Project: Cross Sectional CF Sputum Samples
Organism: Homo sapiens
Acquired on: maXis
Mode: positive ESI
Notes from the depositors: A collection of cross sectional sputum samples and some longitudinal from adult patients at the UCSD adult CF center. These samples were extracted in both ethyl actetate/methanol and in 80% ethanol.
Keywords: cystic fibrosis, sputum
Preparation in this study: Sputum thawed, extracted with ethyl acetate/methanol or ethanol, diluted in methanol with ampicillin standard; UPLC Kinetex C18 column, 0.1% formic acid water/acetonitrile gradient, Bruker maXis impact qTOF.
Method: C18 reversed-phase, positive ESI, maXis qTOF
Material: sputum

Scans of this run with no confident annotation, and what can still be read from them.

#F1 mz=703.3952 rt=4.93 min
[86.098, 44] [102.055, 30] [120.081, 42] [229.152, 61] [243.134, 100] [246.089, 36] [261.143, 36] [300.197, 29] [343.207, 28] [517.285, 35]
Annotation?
By mass alone: 120.081 C8H10N+, 102.055 C4H8NO2+. Possible markers: 120.081 (phenylalanine immonium).

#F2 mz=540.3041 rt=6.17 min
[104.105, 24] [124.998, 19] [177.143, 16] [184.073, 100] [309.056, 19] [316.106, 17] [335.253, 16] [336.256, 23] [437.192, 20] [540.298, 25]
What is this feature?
Composition C26H48NNaO7P+; not identified further. Another ion of the same compound would help confirm this.

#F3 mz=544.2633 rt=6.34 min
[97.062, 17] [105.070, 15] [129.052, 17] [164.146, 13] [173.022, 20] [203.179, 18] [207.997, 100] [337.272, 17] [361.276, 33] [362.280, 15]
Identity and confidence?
By mass alone: 105.070 C8H9+.

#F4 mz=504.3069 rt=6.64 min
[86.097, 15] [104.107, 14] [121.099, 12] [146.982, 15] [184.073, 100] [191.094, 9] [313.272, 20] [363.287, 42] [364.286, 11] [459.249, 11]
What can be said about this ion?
Best ion formula, uncertain: C25H47NO7P+. Class: Glycerophospholipids. Confidence 0.57.
Peaks: 86.097 C5H12N+; 104.107 C5H14NO+; 313.272 C19H37O3+; 364.286 C22H38NO3+; 459.249 C23H40O7P+

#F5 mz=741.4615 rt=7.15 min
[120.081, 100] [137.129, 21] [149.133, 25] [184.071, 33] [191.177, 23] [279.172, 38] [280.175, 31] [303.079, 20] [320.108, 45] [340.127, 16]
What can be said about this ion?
By mass alone: 149.133 C11H17+, 120.081 C8H10N+. Possible markers: 120.081 (phenylalanine immonium).

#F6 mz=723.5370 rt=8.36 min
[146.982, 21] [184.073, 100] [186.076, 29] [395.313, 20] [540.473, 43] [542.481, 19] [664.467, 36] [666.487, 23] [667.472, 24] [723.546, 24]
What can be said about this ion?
Best ion formula, uncertain: C39H77N2NaO6P+. This scan alone may not settle the call. Confidence 0.55.
Peaks: 146.982 C2H5NaO4P+; 664.467 C36H68NNaO6P+; 723.546 C39H77N2NaO6P+ (precursor)

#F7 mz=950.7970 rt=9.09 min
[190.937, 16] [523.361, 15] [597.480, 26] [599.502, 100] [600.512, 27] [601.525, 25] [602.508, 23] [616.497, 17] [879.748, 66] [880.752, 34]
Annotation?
Best ion formula, uncertain: C57H108NO9+. This scan alone may not settle the call.

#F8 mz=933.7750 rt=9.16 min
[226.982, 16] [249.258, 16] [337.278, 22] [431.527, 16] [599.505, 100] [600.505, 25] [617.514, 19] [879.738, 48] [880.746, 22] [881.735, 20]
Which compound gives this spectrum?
Best ion formula, uncertain: C57H105O9+.

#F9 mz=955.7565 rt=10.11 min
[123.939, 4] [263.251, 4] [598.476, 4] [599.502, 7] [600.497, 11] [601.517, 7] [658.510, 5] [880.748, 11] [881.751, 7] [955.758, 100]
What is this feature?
Best ion formula, uncertain: C57H104NaO9+. Another ion of the same compound would help confirm this.

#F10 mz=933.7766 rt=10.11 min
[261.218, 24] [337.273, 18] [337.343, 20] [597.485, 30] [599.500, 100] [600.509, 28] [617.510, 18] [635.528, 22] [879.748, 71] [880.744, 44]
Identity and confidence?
Best ion formula, uncertain: C57H105O9+.
Peaks: 337.273 C21H37O3+; 599.500 C39H67O4+; 600.509 C39H68O4+•; 617.510 C39H69O5+; 635.528 C39H71O6+; 879.748 C57H99O6+

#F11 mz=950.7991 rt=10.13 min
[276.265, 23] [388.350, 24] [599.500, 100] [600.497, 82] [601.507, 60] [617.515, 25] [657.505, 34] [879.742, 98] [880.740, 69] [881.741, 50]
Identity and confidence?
Best ion formula, uncertain: C57H108NO9+.

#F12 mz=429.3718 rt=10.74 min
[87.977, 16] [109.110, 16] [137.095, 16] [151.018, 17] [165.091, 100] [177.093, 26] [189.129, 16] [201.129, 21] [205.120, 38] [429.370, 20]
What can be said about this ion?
Best ion formula, uncertain: C29H49O2+. Some main peaks are unassigned, so the spectrum may be mixed.

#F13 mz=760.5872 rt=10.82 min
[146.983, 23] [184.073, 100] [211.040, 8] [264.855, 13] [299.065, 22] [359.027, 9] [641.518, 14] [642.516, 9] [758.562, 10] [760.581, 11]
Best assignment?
Probably PC 34:1, C42H82NO8P, as [M+H]+. Confidence 0.81.
Peaks: 146.983 C4H4O4P+; 211.040 C13H7O3+; 641.518 C41H69O5+; 760.581 C42H83NO8P+ (precursor)
